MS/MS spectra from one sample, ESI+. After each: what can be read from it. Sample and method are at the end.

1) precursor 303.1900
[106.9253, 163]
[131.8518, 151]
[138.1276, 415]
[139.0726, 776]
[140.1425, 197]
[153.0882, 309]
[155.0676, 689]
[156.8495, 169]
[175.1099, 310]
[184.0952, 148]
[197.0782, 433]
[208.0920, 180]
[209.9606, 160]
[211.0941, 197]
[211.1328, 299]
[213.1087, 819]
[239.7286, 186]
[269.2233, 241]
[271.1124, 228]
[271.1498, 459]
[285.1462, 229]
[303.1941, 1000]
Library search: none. No confident formula. By mass alone: 140.1425 C9H18N+, 138.1276 C9H16N+. Retention time: 5.1 min.

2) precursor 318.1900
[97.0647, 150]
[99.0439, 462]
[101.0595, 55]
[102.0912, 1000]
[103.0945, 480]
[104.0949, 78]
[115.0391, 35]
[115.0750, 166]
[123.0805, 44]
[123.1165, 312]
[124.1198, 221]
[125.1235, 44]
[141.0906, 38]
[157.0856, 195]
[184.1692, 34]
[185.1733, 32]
Tentative composition C15H28NO6+. Estimated probability 0.50. Retention time: 4.9 min.
Peaks:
  97.0647 C6H9O+
  99.0439 C5H7O2+
  101.0595 C5H9O2+
  115.0750 C6H11O2+
  123.0805 C8H11O+ loss of C7H17NO5
  123.1165 C9H15+ loss of C6H13NO6
  157.0856 C8H13O3+ loss of C7H15NO3

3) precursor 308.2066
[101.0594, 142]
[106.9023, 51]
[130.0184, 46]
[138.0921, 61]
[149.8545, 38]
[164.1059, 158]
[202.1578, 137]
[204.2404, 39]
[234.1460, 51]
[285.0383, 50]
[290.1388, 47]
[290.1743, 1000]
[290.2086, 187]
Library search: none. No confident formula. Retention time: 5.7 min.

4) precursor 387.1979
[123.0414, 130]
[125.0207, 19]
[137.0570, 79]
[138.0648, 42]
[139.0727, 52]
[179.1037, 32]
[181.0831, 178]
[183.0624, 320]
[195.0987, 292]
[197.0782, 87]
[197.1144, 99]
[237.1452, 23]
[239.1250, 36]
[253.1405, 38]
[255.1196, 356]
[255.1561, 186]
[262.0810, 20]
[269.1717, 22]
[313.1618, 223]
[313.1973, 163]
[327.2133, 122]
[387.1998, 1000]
Likely formula C17H32O8 ([M+Na]+, ion C17H32NaO8+). Estimated probability 0.84. Retention time: 5.0 min.
Peaks:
  123.0414 C5H8NaO2+
  125.0207 C4H6NaO3+
  137.0570 C6H10NaO2+
  139.0727 C6H12NaO2+
  179.1037 C9H16NaO2+
  181.0831 C8H14NaO3+
  183.0624 C7H12NaO4+
  195.0987 C9H16NaO3+ loss of C8H16O5
  197.0782 C8H14NaO4+ loss of C9H18O4
  197.1144 C9H18NaO3+ loss of C8H14O5
  237.1452 C12H22NaO3+ loss of C5H10O5
  239.1250 C11H20NaO4+ loss of C6H12O4
  253.1405 C12H22NaO4+ loss of C5H10O4
  255.1196 C11H20NaO5+ loss of C6H12O3
  255.1561 C12H24NaO4+ loss of C5H8O4
  269.1717 C13H26NaO4+ loss of C4H6O4
  313.1618 C14H26NaO6+ loss of C3H6O2
  313.1973 C15H30NaO5+ loss of C2H2O3
  387.1998 C17H32NaO8+ precursor

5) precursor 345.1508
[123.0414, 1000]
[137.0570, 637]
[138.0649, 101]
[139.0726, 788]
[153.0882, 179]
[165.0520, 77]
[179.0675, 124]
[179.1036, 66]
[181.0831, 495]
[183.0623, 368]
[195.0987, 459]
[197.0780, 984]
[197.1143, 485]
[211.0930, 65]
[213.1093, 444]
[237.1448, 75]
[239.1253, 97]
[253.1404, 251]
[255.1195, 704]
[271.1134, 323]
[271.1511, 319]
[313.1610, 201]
Likely formula C14H26O8 ([M+Na]+, ion C14H26NaO8+). Estimated probability 0.77. Retention time: 4.7 min.
Peaks:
  123.0414 C5H8NaO2+
  137.0570 C6H10NaO2+
  139.0726 C6H12NaO2+
  153.0882 C7H14NaO2+ loss of C7H12O6
  165.0520 C7H10NaO3+ loss of C7H16O5
  179.0675 C8H12NaO3+ loss of C6H14O5
  179.1036 C9H16NaO2+ loss of C5H10O6
  181.0831 C8H14NaO3+ loss of C6H12O5
  183.0623 C7H12NaO4+ loss of C7H14O4
  195.0987 C9H16NaO3+ loss of C5H10O5
  197.0780 C8H14NaO4+ loss of C6H12O4
  197.1143 C9H18NaO3+ loss of C5H8O5
  211.0930 C9H16NaO4+ loss of C5H10O4
  213.1093 C9H18NaO4+ loss of C5H8O4
  237.1448 C12H22NaO3+ loss of C2H4O5
  239.1253 C11H20NaO4+ loss of C3H6O4
  253.1404 C12H22NaO4+ loss of C2H4O4
  255.1195 C11H20NaO5+ loss of C3H6O3
  271.1134 C11H20NaO6+ loss of C3H6O2
  271.1511 C12H24NaO5+ loss of C2H2O3

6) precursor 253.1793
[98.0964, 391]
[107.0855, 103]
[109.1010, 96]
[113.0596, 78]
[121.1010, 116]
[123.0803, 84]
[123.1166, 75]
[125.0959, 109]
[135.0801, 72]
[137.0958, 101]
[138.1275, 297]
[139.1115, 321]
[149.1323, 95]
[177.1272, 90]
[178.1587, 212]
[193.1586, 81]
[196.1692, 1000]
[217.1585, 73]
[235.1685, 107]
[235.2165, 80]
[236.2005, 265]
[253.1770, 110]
Likely formula C15H24O3 ([M+H]+, ion C15H25O3+). Some main peaks are unassigned, so the spectrum may be mixed. Retention time: 6.0 min.

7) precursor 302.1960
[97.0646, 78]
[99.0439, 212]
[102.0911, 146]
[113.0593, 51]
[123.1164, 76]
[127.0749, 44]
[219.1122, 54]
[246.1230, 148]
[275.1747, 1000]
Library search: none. No confident formula. By mass alone: 123.1164 C9H15+, 99.0439 C5H7O2+. Retention time: 5.8 min.

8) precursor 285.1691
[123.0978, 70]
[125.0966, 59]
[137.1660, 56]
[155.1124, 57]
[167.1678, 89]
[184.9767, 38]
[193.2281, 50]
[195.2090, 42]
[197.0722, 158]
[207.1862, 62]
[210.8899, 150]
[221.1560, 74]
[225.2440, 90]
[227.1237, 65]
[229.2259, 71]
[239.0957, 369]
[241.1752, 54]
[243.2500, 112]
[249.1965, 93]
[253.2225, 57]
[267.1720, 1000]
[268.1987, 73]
Tentative composition C15H25O5+. This scan alone may not settle the call. Some main peaks are unassigned, so the spectrum may be mixed. Retention time: 5.1 min.

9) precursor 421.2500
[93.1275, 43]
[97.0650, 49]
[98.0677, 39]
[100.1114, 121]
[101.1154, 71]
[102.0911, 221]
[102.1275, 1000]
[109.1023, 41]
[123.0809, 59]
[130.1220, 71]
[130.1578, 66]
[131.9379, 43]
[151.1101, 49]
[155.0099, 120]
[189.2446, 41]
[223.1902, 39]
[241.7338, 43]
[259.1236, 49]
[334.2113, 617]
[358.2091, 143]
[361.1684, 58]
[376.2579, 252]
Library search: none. No confident formula. By mass alone: 123.0809 C8H11O+, 102.1275 C6H16N+, 102.0911 C5H12NO+, 100.1114 C6H14N+. Retention time: 5.8 min.

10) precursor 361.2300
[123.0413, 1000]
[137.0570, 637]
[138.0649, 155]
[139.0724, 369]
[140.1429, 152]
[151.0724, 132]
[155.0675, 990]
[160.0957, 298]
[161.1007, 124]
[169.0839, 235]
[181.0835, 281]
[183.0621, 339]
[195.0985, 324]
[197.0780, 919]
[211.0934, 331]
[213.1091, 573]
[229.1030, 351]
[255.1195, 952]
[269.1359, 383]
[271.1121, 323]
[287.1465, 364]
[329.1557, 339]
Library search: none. No confident formula. By mass alone: 140.1429 C9H18N+. Retention time: 4.7 min.

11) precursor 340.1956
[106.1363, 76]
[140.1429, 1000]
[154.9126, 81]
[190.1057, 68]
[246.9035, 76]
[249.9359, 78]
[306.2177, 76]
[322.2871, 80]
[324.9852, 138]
Tentative composition C14H30NO8+. This ion alone may not settle the call. Estimated probability 0.76. Retention time: 4.6 min.

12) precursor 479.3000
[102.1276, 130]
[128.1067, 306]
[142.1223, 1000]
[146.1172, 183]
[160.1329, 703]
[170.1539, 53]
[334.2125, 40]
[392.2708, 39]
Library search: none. Ranked ion formulas (unconfirmed): C28H39N4O3+ 0.12. By mass alone: 170.1539 C10H20NO+, 128.1067 C7H14NO+, 102.1276 C6H16N+. Retention time: 6.1 min.

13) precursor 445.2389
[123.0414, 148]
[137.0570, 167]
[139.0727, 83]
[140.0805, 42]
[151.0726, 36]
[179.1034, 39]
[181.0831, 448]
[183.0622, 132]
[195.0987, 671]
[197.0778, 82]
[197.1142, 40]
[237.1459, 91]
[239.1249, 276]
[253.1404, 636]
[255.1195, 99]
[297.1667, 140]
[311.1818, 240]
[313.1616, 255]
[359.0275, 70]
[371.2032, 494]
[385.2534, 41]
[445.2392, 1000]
Tentative composition C20H38NaO9+. Estimated probability 0.69. Retention time: 5.0 min.
Peaks:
  123.0414 C5H8NaO2+
  137.0570 C6H10NaO2+
  139.0727 C6H12NaO2+
  151.0726 C7H12NaO2+
  179.1034 C9H16NaO2+
  181.0831 C8H14NaO3+
  183.0622 C7H12NaO4+
  195.0987 C9H16NaO3+
  197.0778 C8H14NaO4+
  197.1142 C9H18NaO3+
  237.1459 C12H22NaO3+
  239.1249 C11H20NaO4+
  253.1404 C12H22NaO4+ loss of C8H16O5
  255.1195 C11H20NaO5+ loss of C9H18O4
  297.1667 C14H26NaO5+ loss of C6H12O4
  311.1818 C15H28NaO5+ loss of C5H10O4
  313.1616 C14H26NaO6+ loss of C6H12O3
  371.2032 C17H32NaO7+ loss of C3H6O2
  445.2392 C20H38NaO9+ precursor

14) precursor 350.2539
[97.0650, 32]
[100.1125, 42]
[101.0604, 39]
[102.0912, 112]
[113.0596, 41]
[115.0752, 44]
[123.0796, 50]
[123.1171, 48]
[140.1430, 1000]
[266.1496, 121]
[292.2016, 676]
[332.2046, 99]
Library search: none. No confident formula. By mass alone: 140.1430 C9H18N+, 102.0912 C5H12NO+. Retention time: 5.7 min.

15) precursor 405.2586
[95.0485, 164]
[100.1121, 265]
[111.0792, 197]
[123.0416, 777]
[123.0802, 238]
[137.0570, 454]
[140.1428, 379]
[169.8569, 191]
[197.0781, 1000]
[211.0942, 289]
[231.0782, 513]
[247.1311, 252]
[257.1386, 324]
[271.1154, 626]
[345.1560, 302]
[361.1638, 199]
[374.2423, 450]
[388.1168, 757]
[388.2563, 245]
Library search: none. No confident formula. By mass alone: 140.1428 C9H18N+, 100.1121 C6H14N+. Retention time: 6.2 min.

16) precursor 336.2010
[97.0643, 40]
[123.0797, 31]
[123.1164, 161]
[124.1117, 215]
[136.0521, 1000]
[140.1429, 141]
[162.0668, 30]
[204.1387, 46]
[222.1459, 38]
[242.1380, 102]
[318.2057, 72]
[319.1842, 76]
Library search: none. No confident formula. By mass alone: 140.1429 C9H18N+, 124.1117 C8H14N+, 123.1164 C9H15+. Retention time: 5.3 min.

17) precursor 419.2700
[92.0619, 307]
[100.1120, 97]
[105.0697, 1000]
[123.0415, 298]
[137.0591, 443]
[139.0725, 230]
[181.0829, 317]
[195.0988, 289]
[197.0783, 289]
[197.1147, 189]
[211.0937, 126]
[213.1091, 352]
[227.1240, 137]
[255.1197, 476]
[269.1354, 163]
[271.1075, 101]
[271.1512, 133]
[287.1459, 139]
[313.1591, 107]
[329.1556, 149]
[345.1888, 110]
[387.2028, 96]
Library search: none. No confident formula. By mass alone: 105.0697 C8H9+, 100.1120 C6H14N+. Retention time: 5.1 min.

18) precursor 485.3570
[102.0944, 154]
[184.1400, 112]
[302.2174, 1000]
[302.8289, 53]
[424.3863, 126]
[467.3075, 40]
The ion is C26H49N2O6+. This scan alone may not settle the call. Retention time: 5.6 min.

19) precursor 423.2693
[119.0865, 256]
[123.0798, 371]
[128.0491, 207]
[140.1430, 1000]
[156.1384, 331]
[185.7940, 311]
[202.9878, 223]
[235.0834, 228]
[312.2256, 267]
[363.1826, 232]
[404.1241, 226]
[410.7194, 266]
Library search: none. No confident formula. By mass alone: 156.1384 C9H18NO+, 140.1430 C9H18N+, 128.0491 C9H6N+. Retention time: 5.0 min.

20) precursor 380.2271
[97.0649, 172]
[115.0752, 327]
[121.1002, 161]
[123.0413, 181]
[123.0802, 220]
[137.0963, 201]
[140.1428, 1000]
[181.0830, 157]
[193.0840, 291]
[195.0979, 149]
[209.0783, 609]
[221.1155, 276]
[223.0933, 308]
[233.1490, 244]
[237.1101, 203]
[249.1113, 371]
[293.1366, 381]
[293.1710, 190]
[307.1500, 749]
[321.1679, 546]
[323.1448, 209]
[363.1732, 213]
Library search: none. No confident formula. By mass alone: 140.1428 C9H18N+, 137.0963 C9H13O+, 121.1002 C9H13+, 115.0752 C6H11O2+, 97.0649 C6H9O+. Retention time: 4.7 min.

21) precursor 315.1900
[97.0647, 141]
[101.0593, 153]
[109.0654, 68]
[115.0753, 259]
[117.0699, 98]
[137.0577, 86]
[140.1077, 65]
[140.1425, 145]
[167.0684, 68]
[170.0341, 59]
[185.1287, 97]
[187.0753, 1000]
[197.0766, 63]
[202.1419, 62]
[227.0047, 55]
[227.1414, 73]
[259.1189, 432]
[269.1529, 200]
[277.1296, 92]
Tentative composition C15H27N2O5+. This ion alone may not settle the call. Estimated probability 0.51. Retention time: 4.9 min.
Peaks:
  97.0647 C6H9O+
  101.0593 C5H9O2+
  109.0654 C7H9O+
  115.0753 C6H11O2+
  117.0699 C9H9+ loss of C6H18N2O5
  140.1077 C8H14NO+ loss of C7H13NO4
  140.1425 C9H18N+ loss of C6H9NO5
  185.1287 C9H17N2O2+ loss of C6H10O3
  187.0753 C12H11O2+ loss of C3H16N2O3

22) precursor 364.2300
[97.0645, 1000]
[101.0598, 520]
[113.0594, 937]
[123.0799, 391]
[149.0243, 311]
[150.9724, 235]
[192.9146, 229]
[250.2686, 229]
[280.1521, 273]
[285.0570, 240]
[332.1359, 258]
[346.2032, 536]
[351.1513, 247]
Tentative composition C17H34NO7+. This scan alone may not settle the call. Estimated probability 0.84. Retention time: 5.2 min.
Peaks:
  97.0645 C6H9O+
  101.0598 C5H9O2+
  113.0594 C6H9O2+
  123.0799 C8H11O+

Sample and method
Organism: Homo sapiens
Acquired on: LTQ Orbitrap Velos
This injection: material: primary human airway epithelial cells; time: 48 h; extract: MPLEx chloroform/methanol, organic phase; method: lipidomics, positive mode, LTQ Orbitrap Velos, HSS T3 column; treatment: mock infection
Dataset: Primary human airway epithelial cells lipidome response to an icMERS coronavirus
